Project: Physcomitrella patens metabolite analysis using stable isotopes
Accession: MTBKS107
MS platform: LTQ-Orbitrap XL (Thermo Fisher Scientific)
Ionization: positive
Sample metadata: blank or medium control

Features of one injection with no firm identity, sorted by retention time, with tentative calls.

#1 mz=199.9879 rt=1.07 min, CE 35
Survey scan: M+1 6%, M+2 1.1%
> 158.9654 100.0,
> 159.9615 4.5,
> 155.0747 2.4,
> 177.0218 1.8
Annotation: Reads as inorganic or metal-containing ion. Estimated probability 0.65.

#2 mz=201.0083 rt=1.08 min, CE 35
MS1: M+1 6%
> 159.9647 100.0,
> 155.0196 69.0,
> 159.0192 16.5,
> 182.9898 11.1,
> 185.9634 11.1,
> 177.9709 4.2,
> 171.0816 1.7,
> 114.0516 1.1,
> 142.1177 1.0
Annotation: Reads as inorganic or metal-containing ion. A better scan would help confirm this. Estimated probability 0.78.

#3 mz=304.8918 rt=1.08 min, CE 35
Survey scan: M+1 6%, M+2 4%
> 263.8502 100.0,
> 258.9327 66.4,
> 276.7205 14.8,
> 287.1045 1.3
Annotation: Reads as inorganic or metal-containing ion. Estimated probability 0.65.

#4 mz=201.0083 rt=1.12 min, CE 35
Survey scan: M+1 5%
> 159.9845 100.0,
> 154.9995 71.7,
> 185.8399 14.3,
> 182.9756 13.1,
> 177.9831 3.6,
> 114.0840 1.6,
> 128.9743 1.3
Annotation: Reads as inorganic or metal-containing ion. A better scan would help confirm this. Estimated probability 0.78.

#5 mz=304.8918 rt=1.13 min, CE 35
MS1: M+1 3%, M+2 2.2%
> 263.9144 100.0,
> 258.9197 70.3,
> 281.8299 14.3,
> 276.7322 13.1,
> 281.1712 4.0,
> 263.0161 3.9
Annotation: Reads as inorganic or metal-containing ion. Estimated probability 0.65.

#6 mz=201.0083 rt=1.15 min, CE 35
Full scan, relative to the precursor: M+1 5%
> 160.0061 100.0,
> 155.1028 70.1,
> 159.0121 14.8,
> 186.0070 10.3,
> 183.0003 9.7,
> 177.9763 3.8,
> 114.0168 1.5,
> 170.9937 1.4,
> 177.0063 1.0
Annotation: Reads as inorganic or metal-containing ion. A better scan would help confirm this. Estimated probability 0.78.

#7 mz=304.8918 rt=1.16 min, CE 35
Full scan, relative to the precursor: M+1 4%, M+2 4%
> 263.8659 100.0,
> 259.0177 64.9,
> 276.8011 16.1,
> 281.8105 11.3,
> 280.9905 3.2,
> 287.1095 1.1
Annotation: Reads as inorganic or metal-containing ion. Estimated probability 0.65.

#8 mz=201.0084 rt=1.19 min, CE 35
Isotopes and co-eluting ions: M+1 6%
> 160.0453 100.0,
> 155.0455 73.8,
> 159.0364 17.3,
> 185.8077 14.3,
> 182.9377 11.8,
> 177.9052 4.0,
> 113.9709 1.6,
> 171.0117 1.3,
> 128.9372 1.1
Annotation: Reads as inorganic or metal-containing ion. A better scan would help confirm this. Estimated probability 0.78.

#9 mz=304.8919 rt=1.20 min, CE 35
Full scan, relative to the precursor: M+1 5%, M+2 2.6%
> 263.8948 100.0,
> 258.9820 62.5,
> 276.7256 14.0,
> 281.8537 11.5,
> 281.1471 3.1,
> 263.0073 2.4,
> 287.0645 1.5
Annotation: Reads as inorganic or metal-containing ion. Estimated probability 0.65.

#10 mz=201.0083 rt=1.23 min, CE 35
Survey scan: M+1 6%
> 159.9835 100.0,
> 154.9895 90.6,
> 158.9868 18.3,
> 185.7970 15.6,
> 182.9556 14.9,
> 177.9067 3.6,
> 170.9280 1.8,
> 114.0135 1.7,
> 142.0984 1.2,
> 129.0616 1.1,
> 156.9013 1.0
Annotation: Reads as inorganic or metal-containing ion. Estimated probability 0.80.

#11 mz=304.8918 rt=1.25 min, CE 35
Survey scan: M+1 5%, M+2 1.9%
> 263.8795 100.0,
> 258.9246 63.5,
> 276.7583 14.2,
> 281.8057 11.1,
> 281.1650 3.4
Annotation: Reads as inorganic or metal-containing ion. Estimated probability 0.80.

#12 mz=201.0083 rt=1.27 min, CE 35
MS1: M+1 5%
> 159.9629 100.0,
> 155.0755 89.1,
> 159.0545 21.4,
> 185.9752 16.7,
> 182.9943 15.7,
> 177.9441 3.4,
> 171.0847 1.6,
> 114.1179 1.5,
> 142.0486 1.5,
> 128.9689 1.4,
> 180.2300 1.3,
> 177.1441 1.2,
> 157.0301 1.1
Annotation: Reads as inorganic or metal-containing ion. A better scan would help confirm this. Estimated probability 0.78.

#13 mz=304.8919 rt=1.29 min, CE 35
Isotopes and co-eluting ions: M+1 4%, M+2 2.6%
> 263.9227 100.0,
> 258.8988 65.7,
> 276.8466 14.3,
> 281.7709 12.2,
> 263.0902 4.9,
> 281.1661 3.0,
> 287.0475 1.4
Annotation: Reads as inorganic or metal-containing ion. Estimated probability 0.65.

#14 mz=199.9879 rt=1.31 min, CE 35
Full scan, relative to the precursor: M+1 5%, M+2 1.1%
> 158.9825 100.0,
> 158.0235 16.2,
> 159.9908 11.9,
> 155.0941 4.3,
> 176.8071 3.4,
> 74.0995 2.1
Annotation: Reads as metal adduct ion. Estimated probability 0.51.

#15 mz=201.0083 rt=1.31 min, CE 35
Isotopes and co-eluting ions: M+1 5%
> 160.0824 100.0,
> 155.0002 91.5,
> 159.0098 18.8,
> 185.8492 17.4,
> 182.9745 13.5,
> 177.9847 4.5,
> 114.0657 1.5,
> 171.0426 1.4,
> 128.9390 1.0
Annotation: Reads as inorganic or metal-containing ion. A better scan would help confirm this. Estimated probability 0.78.

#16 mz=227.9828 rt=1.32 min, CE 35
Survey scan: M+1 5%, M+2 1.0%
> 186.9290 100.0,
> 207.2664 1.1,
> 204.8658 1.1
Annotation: Reads as inorganic or metal-containing ion. A better scan would help confirm this. Estimated probability 0.78.

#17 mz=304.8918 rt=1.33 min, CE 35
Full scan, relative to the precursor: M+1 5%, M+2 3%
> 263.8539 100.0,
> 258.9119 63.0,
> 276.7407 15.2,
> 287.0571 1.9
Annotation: Reads as inorganic or metal-containing ion. Estimated probability 0.65.

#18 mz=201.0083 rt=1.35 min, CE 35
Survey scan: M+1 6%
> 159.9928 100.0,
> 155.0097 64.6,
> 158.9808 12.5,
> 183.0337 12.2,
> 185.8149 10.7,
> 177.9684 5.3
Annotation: Reads as inorganic or metal-containing ion. A better scan would help confirm this. Estimated probability 0.78.

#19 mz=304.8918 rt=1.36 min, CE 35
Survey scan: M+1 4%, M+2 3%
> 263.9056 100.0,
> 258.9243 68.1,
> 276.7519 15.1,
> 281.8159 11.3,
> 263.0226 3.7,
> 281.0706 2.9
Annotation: Reads as inorganic or metal-containing ion. A better scan would help confirm this. Estimated probability 0.78.
